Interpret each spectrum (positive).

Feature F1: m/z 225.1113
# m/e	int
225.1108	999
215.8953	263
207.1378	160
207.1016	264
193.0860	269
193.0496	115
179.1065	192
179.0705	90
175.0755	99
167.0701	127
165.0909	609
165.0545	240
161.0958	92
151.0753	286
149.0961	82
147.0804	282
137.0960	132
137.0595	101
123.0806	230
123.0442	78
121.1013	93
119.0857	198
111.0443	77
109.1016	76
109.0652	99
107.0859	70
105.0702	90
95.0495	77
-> Mass differences fit H2O to 207.1016, CH4O to 193.0860, CH2O2 to 179.1065, C2H4O2 to 165.0909. Tentative formulas, best first: C12H17O4+ 0.88. Top candidate: [M+H]+ of C12H16O4. If C12H17O4+: main product ions: 207.1016 C12H15O3+, 193.0860 C11H13O3+, 179.1065 C11H15O2+, 179.0705 C10H11O3+, 175.0755 C11H11O2+, 167.0701 C9H11O3+, 165.0909 C10H13O2+, 165.0545 C9H9O3+, 161.0958 C11H13O+, 151.0753 C9H11O2+, 149.0961 C10H13O+, 147.0804 C10H11O+, 137.0960 C9H13O+, 137.0595 C8H9O2+, 123.0806 C8H11O+, 123.0442 C7H7O2+, 121.1013 C9H13+, 119.0857 C9H11+, 111.0443 C6H7O2+, 109.1016 C8H13+, 109.0652 C7H9O+, 107.0859 C8H11+, 105.0702 C8H9+, 95.0495 C6H7O+. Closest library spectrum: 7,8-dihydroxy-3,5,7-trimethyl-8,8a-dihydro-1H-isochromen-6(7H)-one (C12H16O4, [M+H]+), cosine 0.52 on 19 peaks; too weak to name it. Retention time: 276 s.

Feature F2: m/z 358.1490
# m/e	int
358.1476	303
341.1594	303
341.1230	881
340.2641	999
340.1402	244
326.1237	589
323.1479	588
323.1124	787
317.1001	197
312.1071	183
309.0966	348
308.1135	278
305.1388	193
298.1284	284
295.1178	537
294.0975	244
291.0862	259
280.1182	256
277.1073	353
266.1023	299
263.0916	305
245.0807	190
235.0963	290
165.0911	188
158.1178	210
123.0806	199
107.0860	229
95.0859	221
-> Ion formula C16H24NO8+; adduct and structure open. Retention time: 289 s.
Annotated peaks: m/z 358.1476 C16H24NO8+ precursor; m/z 341.1230 C16H21O8+ loss of NH3; m/z 340.1402 C16H22NO7+ loss of H2O; m/z 326.1237 C15H20NO7+ loss of CH4O; m/z 323.1124 C16H19O7+ loss of H2O + NH3; m/z 309.0966 C15H17O7+ loss of CH7NO; m/z 308.1135 C15H18NO6+ loss of CH6O2; m/z 298.1284 C14H20NO6+ loss of C2H4O2; m/z 295.1178 C15H19O6+ loss of CH5NO2; m/z 294.0975 C14H16NO6+ loss of C2H8O2; m/z 291.0862 C15H15O6+ loss of CH9NO2; m/z 280.1182 C14H18NO5+ loss of C2H6O3; m/z 277.1073 C15H17O5+ loss of CH7NO3; m/z 266.1023 C13H16NO5+ loss of C3H8O3; m/z 263.0916 C14H15O5+ loss of C2H9NO3; m/z 245.0807 C14H13O4+; m/z 235.0963 C13H15O4+; m/z 165.0911 C10H13O2+; m/z 158.1178 C8H16NO2+; m/z 123.0806 C8H11O+; m/z 107.0860 C8H11+; m/z 95.0859 C7H11+

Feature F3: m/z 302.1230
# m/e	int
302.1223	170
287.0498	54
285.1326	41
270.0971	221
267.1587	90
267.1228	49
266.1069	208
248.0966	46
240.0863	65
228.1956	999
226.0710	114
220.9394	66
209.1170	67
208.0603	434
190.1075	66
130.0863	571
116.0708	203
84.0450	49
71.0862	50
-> Mass differences fit CH4O to 270.0971. Small ions: 130.0863 C6H12NO2+, 116.0708 C5H10NO2+. Retention time: 299 s.

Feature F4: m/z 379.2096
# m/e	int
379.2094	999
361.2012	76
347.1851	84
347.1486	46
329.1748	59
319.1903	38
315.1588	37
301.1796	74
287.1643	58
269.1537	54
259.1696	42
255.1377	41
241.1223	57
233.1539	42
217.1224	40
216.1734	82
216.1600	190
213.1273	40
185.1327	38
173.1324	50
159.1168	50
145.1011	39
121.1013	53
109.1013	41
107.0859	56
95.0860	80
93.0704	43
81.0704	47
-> Best ion formula, uncertain: C19H32NaO6+. Another ion of the same compound would help confirm this. Retention time: 562 s.
Annotated peaks: m/z 379.2094 C19H32NaO6+ precursor; m/z 319.1903 C19H27O4+ loss of H5NaO2; m/z 301.1796 C19H25O3+ loss of H7NaO3; m/z 287.1643 C18H23O3+ loss of CH9NaO3; m/z 269.1537 C18H21O2+; m/z 259.1696 C17H23O2+; m/z 255.1377 C17H19O2+; m/z 241.1223 C16H17O2+; m/z 233.1539 C15H21O2+; m/z 185.1327 C14H17+; m/z 173.1324 C13H17+; m/z 159.1168 C12H15+; m/z 145.1011 C11H13+; m/z 121.1013 C9H13+; m/z 109.1013 C8H13+; m/z 107.0859 C8H11+; m/z 95.0860 C7H11+; m/z 93.0704 C7H9+; m/z 81.0704 C6H9+

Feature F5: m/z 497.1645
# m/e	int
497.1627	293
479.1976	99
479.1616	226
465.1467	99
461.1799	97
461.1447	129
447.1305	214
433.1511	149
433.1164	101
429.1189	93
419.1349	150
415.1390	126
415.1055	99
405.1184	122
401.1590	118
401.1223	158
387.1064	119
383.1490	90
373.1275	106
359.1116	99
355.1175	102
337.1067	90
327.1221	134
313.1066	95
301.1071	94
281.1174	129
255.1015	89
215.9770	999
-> Best ion formula, uncertain: C23H29O12+. Retention time: 282 s.

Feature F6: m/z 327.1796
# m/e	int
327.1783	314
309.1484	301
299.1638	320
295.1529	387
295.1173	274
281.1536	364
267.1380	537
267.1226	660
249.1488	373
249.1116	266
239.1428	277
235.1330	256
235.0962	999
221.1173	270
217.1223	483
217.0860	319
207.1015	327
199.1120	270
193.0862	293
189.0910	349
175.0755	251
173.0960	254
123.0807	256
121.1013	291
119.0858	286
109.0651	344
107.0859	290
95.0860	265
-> Probably not a sample metabolite as such: calcium adduct ion, CaC11H31N2O6+. Retention time: 495 s.

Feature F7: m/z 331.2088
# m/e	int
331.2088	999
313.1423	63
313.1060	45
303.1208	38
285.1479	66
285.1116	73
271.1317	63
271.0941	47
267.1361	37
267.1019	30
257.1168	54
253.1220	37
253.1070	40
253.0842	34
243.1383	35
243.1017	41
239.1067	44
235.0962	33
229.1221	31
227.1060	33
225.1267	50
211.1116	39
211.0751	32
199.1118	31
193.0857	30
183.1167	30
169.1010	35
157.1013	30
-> Best ion formula, uncertain: C15H32NaO6+. Another ion of the same compound would help confirm this. Retention time: 311 s.

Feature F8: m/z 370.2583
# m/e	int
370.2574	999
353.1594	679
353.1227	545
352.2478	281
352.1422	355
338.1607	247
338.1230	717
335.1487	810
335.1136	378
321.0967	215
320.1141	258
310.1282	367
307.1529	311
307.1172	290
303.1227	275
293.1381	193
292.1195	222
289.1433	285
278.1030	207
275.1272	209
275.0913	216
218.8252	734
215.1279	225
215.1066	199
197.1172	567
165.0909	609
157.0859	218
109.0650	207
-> Best ion formula, uncertain: C20H36NO5+. This spectrum alone may not be enough to confirm it. Some main peaks are unassigned, so the spectrum may be mixed. Retention time: 325 s.

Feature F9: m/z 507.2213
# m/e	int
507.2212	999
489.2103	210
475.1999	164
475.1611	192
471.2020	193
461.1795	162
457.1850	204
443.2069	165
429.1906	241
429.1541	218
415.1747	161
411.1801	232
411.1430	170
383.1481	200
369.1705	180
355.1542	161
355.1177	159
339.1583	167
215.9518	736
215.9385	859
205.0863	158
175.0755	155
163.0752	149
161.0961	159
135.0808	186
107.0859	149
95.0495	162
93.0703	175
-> Mass differences fit 2 H2O to 471.2020, C2H6O to 461.1795, CH2O2 + H2O to 443.2069. Small ions: 135.0808 C9H11O+, 107.0859 C8H11+, 95.0495 C6H7O+, 93.0703 C7H9+. Retention time: 426 s.

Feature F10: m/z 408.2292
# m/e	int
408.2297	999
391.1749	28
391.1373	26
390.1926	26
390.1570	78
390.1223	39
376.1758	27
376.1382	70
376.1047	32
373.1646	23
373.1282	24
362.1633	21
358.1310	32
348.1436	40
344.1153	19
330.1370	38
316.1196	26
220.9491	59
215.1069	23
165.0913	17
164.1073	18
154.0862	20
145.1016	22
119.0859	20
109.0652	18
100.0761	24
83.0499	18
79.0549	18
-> Small ions: 165.0913 C10H13O2+, 164.1073 C10H14NO+, 154.0862 C8H12NO2+, 145.1016 C11H13+, 119.0859 C9H11+, 109.0652 C7H9O+, 100.0761 C5H10NO+. Retention time: 324 s.

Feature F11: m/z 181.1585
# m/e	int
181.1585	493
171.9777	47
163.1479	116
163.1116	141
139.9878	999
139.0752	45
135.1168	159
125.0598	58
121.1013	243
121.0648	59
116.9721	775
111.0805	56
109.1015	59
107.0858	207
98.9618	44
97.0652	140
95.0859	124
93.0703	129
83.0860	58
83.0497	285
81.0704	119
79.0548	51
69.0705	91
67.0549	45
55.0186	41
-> Ion formula C12H21O+; adduct and structure open. Retention time: 572 s.

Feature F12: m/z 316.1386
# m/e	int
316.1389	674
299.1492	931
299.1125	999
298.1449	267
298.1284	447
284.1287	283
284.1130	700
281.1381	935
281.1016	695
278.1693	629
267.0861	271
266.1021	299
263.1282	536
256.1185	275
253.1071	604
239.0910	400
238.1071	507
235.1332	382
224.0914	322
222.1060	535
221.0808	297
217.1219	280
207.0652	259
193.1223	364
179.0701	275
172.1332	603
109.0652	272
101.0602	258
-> Best ion formula, uncertain: C14H22NO7+. Retention time: 264 s.
Annotated peaks: m/z 316.1389 C14H22NO7+ precursor; m/z 299.1125 C14H19O7+ loss of NH3; m/z 298.1284 C14H20NO6+ loss of H2O; m/z 284.1130 C13H18NO6+ loss of CH4O; m/z 281.1016 C14H17O6+ loss of H2O + NH3; m/z 267.0861 C13H15O6+ loss of CH7NO; m/z 266.1021 C13H16NO5+ loss of CH6O2; m/z 256.1185 C12H18NO5+ loss of C2H4O2; m/z 253.1071 C13H17O5+ loss of CH5NO2; m/z 239.0910 C12H15O5+ loss of C2H7NO2; m/z 238.1071 C12H16NO4+ loss of C2H6O3; m/z 224.0914 C11H14NO4+ loss of C3H8O3; m/z 221.0808 C12H13O4+ loss of C2H9NO3; m/z 207.0652 C11H11O4+; m/z 193.1223 C12H17O2+; m/z 179.0701 C10H11O3+; m/z 172.1332 C9H18NO2+; m/z 109.0652 C7H9O+; m/z 101.0602 C5H9O2+

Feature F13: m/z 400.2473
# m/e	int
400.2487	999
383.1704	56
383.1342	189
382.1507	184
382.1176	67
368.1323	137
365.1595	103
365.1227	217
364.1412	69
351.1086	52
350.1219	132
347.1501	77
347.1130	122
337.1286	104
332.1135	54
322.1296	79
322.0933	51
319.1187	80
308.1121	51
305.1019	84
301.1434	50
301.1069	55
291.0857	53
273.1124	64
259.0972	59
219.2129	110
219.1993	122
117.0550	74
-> Small ions: 117.0550 C5H9O3+. Retention time: 262 s.

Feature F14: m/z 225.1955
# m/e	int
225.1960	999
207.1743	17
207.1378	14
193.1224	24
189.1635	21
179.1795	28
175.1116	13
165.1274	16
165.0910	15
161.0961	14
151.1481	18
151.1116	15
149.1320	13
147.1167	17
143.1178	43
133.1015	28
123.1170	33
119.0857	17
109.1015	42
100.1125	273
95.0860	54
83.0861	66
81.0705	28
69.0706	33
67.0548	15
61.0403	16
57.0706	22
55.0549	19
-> Ion C13H25N2O+, likely [M+H]+ of C13H24N2O; structure open. This scan alone may not settle the call. Retention time: 604 s.
Annotated peaks: m/z 225.1960 C13H25N2O+ precursor; m/z 165.1274 C11H17O+ loss of C2H8N2; m/z 151.1481 C11H19+ loss of C2H6N2O; m/z 151.1116 C10H15O+ loss of C3H10N2; m/z 149.1320 C11H17+ loss of C2H8N2O; m/z 147.1167 C11H15+ loss of C2H10N2O; m/z 143.1178 C7H15N2O+ loss of C6H10; m/z 133.1015 C10H13+ loss of C3H12N2O; m/z 123.1170 C9H15+; m/z 119.0857 C9H11+; m/z 109.1015 C8H13+; m/z 100.1125 C6H14N+; m/z 95.0860 C7H11+; m/z 83.0861 C6H11+; m/z 81.0705 C6H9+; m/z 69.0706 C5H9+; m/z 67.0548 C5H7+; m/z 57.0706 C4H9+; m/z 55.0549 C4H7+
Ranked candidates for C13H24N2O [M+H]+: Dicyclohexylurea, O=C(NC1CCCCC1)NC1CCCCC1 (0.16); other (0.84)

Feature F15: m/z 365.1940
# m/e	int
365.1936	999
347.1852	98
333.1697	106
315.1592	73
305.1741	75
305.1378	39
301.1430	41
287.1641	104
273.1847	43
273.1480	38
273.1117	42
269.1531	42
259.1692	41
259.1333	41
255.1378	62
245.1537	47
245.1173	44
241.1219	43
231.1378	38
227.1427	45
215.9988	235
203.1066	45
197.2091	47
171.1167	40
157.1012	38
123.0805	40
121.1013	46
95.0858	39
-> Best ion formula, uncertain: C18H30NaO6+. Another ion of the same compound would help confirm this. Retention time: 532 s.
Annotated peaks: m/z 365.1936 C18H30NaO6+ precursor; m/z 287.1641 C18H23O3+ loss of H7NaO3; m/z 273.1847 C18H25O2+ loss of H5NaO4; m/z 273.1480 C17H21O3+ loss of CH9NaO3; m/z 269.1531 C18H21O2+ loss of H9NaO4; m/z 259.1692 C17H23O2+; m/z 259.1333 C16H19O3+; m/z 255.1378 C17H19O2+; m/z 245.1537 C16H21O2+; m/z 245.1173 C15H17O3+; m/z 241.1219 C16H17O2+; m/z 231.1378 C15H19O2+; m/z 227.1427 C16H19O+; m/z 171.1167 C13H15+; m/z 157.1012 C12H13+; m/z 123.0805 C8H11O+; m/z 121.1013 C9H13+; m/z 95.0858 C7H11+

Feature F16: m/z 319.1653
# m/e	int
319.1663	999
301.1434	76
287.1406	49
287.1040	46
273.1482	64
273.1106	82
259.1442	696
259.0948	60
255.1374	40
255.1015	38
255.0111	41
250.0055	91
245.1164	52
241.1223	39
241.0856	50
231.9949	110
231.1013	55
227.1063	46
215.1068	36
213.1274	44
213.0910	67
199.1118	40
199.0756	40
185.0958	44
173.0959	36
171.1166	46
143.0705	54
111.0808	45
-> Best ion formula, uncertain: C17H23N2O4+. Retention time: 272 s.
Annotated peaks: m/z 319.1663 C17H23N2O4+ precursor; m/z 259.1442 C15H19N2O2+ loss of C2H4O2; m/z 255.1015 C16H15O3+ loss of CH8N2O; m/z 241.1223 C16H17O2+ loss of CH6N2O2; m/z 241.0856 C15H13O3+ loss of C2H10N2O; m/z 231.1013 C14H15O3+ loss of C3H8N2O; m/z 227.1063 C15H15O2+ loss of C2H8N2O2; m/z 215.1068 C14H15O2+; m/z 213.1274 C15H17O+; m/z 213.0910 C14H13O2+; m/z 199.1118 C14H15O+; m/z 199.0756 C13H11O2+; m/z 185.0958 C13H13O+; m/z 173.0959 C12H13O+; m/z 171.1166 C13H15+; m/z 143.0705 C7H11O3+; m/z 111.0808 C7H11O+

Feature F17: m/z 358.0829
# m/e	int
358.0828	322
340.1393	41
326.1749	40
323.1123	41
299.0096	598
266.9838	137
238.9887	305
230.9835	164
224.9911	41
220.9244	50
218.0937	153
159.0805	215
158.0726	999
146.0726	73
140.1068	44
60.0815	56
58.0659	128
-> Probably not a sample metabolite as such: calcium adduct ion, CaC10H24NO8S+. Retention time: 225 s.

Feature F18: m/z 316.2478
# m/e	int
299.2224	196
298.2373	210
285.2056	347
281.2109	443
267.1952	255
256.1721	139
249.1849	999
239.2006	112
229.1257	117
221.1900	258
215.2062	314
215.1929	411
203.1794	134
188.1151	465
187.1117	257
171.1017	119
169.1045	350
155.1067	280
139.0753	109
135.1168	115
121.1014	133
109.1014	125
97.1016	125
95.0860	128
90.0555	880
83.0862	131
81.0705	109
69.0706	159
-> Ion formula C17H34NO4+; adduct and structure open. This scan alone may not settle the call. Retention time: 596 s.
Annotated peaks: m/z 299.2224 C17H31O4+ loss of NH3; m/z 298.2373 C17H32NO3+ loss of H2O; m/z 285.2056 C16H29O4+ loss of CH5N; m/z 281.2109 C17H29O3+ loss of H2O + NH3; m/z 267.1952 C16H27O3+ loss of CH7NO; m/z 249.1849 C16H25O2+ loss of CH9NO2; m/z 239.2006 C15H27O2+ loss of C2H7NO2; m/z 221.1900 C15H25O+ loss of C2H9NO3; m/z 203.1794 C15H23+; m/z 171.1017 C9H15O3+; m/z 155.1067 C9H15O2+; m/z 139.0753 C8H11O2+; m/z 135.1168 C10H15+; m/z 121.1014 C9H13+; m/z 109.1014 C8H13+; m/z 97.1016 C7H13+; m/z 95.0860 C7H11+; m/z 83.0862 C6H11+; m/z 81.0705 C6H9+; m/z 69.0706 C5H9+

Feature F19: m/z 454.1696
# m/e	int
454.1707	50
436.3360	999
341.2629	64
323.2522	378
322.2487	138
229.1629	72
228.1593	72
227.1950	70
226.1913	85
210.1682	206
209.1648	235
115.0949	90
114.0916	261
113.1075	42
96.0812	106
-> Small ions: 114.0916 C6H12NO+, 96.0812 C6H10N+. Retention time: 231 s.

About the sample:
Source given for the study: environmental samples
Extract: PPL solid-phase extraction
Method: laboratory 8
Material: algae extract 15% in marine DOM
Data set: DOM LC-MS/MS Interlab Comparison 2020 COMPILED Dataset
